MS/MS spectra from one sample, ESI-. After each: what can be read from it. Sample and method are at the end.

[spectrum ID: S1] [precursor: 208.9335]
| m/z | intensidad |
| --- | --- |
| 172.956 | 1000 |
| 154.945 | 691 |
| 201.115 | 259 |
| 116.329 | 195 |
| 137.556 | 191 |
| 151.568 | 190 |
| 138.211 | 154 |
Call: Ion formula C7H4Cl3O-; adduct and structure open. This scan alone may not settle the call. It comes off at 137 s. Collision energy 30.

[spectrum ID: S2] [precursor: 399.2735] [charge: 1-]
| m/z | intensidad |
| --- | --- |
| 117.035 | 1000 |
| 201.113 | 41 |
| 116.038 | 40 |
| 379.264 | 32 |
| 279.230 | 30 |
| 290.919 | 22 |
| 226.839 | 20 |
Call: Tentatively the lipid MG 18:2 (C21H38O4, [M+HCOO]-). This scan alone may not settle the call. It comes off at 132 s. Collision energy 30.

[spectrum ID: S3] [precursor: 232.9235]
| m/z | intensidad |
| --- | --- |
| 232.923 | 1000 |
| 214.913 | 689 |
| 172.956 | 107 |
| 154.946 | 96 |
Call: Likely inorganic or metal-containing ion. It comes off at 129 s. Collision energy 30.

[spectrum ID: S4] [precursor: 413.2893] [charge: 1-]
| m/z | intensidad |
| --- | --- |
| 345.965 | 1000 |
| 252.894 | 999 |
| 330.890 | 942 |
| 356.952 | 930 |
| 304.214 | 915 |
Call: Tentative composition C23H41O6-. Much of the strong signal is not assigned to this ion. It comes off at 125 s. Collision energy 30.

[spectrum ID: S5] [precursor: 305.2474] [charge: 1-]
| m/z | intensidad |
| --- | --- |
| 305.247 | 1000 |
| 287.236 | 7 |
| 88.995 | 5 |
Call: C20H33O2-; most likely C20H34O2 as [M-H]-. No structure assigned. This scan alone may not settle the call. It comes off at 136 s. Collision energy 30.

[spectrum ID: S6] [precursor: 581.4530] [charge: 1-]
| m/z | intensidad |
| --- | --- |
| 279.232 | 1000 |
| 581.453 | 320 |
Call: [M+Na-2H]- of C36H64O4; a weak lead is FAHFA 36:3, CCCCCC=CCC=CCCCCCCCC(=O)OC(C=CCCCCCCCC)CCCCCCC(=O)O or something close to it. This ion alone may not settle the call. It comes off at 117 s. Collision energy 30.

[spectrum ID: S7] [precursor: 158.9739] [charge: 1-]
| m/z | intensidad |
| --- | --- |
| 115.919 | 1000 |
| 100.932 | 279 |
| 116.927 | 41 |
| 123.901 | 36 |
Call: Likely inorganic or metal-containing ion. It comes off at 138 s. Collision energy 30.

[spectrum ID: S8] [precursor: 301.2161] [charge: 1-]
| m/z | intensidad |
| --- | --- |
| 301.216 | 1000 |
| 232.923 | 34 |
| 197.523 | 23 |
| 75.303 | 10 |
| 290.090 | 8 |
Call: Ion formula C20H29O2-; adduct and structure open. This scan alone may not settle the call. It comes off at 127 s. Collision energy 30.

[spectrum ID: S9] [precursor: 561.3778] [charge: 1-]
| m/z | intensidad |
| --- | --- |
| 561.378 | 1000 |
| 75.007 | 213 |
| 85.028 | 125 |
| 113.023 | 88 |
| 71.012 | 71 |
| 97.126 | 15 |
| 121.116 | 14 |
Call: C33H53O7-; most likely C33H54O7 as [M-H]-. No structure assigned. It comes off at 130 s. Collision energy 30.

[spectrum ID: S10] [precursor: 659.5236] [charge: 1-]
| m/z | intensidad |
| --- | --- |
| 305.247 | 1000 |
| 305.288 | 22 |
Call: Tentative composition C41H71O6-. It comes off at 133 s. Collision energy 30.

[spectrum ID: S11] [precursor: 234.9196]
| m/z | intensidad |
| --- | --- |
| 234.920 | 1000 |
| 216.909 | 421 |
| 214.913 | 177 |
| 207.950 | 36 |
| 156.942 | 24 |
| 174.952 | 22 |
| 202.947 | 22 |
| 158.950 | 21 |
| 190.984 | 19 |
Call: Mass differences fit H2O to 216.909, HF to 214.913. It comes off at 122 s. Collision energy 30.

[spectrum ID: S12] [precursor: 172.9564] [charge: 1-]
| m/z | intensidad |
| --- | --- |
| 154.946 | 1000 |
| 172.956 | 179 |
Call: Tentative composition C7H3Cl2O-. Possibly formed in the source. It comes off at 130 s. Collision energy 30.

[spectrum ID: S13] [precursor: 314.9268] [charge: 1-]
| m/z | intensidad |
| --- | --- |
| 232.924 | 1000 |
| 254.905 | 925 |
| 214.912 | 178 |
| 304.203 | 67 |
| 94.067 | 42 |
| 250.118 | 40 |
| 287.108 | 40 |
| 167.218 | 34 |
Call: Likely inorganic or metal-containing ion. It comes off at 123 s. Collision energy 30.

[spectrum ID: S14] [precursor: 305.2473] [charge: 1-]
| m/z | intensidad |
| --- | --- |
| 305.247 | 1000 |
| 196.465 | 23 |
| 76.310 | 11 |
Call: Ion formula C20H33O2-; adduct and structure open. This scan alone may not settle the call. It comes off at 134 s. Collision energy 30.

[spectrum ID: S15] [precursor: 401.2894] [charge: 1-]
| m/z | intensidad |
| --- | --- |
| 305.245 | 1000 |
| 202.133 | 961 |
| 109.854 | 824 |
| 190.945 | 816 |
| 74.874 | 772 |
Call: Tentative composition C22H41O6-. Much of the strong signal is not assigned to this ion. It comes off at 137 s. Collision energy 30.

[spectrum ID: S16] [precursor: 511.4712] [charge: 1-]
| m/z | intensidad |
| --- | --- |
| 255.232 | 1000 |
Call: Ion formula C32H63O4-; adduct and structure open. This scan alone may not settle the call. It comes off at 139 s. Collision energy 30.

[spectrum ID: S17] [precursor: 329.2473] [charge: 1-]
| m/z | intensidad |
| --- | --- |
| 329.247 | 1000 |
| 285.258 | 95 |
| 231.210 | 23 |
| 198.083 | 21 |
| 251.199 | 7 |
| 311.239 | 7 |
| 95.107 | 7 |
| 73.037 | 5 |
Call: Peaks explained: 285.258 C21H33-, 251.199 C16H27O2-, 231.210 C17H27-. Probably FA 22:5, C22H34O2, as [M-H]-. It comes off at 121 s. Collision energy 30.

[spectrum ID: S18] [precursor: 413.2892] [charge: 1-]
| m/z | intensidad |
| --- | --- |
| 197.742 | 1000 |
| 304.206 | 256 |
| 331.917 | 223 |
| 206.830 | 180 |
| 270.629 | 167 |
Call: Tentative composition C23H41O6-. Much of the strong signal is not assigned to this ion. It comes off at 132 s. Collision energy 30.

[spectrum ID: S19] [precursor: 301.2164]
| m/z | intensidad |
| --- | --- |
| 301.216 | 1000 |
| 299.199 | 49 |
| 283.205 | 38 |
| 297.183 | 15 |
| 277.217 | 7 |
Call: Tentative composition C20H29O2-. This scan alone may not settle the call. It comes off at 116 s. Collision energy 30.

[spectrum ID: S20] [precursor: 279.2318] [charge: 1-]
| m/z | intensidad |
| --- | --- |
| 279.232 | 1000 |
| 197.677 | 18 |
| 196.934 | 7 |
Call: Tentative composition C18H31O2-. This scan alone may not settle the call. It comes off at 134 s. Collision energy 30.

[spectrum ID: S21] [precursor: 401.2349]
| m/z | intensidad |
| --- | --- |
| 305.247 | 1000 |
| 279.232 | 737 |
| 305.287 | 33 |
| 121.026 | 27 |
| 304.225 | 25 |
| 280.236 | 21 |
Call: Ranked ion formulas (unconfirmed): C21H37O5S-, score 0.15. It comes off at 132 s. Collision energy 30.

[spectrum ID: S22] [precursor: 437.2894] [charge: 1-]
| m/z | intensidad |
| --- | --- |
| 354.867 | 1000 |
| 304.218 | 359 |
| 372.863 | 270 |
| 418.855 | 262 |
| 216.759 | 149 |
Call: Tentative composition C25H41O6-. Much of the strong signal is not assigned to this ion. It comes off at 129 s. Collision energy 30.

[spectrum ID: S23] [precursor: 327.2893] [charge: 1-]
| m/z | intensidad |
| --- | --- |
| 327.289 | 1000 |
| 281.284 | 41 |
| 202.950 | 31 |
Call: Ion formula C20H39O3-; adduct and structure open. This scan alone may not settle the call. It comes off at 130 s. Collision energy 30.

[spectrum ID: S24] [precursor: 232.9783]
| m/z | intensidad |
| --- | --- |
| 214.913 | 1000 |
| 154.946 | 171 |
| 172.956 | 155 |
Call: Likely inorganic or metal-containing ion. The spectrum may be mixed. It comes off at 122 s. Collision energy 30.

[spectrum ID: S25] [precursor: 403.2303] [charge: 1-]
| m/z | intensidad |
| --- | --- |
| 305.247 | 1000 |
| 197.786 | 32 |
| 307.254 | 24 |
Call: Ranked ion formulas (unconfirmed): C24H35O3S-, score 0.83. The first would be C24H36O3S as [M-H]-. It comes off at 133 s. Collision energy 30.

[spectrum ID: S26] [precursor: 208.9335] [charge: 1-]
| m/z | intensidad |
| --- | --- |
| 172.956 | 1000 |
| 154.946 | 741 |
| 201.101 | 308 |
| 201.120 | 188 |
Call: Tentative composition C7H4Cl3O-. This scan alone may not settle the call. It comes off at 129 s. Collision energy 30.

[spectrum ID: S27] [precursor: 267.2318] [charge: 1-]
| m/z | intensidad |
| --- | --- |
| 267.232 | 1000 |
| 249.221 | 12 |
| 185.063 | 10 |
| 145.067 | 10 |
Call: C17H31O2-; most likely C17H32O2 as [M-H]-. No structure assigned. It comes off at 122 s. Collision energy 30.

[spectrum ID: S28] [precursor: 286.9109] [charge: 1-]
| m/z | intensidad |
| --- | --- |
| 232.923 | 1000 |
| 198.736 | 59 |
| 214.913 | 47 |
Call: Likely metal adduct ion. It comes off at 123 s. Collision energy 30.

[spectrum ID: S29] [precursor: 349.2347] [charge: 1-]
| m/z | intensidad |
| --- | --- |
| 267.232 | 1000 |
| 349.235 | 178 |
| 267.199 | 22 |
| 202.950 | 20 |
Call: Tentative composition C19H34NaO4-. This ion alone may not settle the call. It comes off at 127 s. Collision energy 30.

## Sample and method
Instrument: Thermo Q Exactive Plus Orbitrap
Preparation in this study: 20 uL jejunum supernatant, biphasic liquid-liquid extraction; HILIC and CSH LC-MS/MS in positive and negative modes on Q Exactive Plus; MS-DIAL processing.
Method: CSH, negative mode
Run type: pooled QC
This injection: material: Jejunum
Data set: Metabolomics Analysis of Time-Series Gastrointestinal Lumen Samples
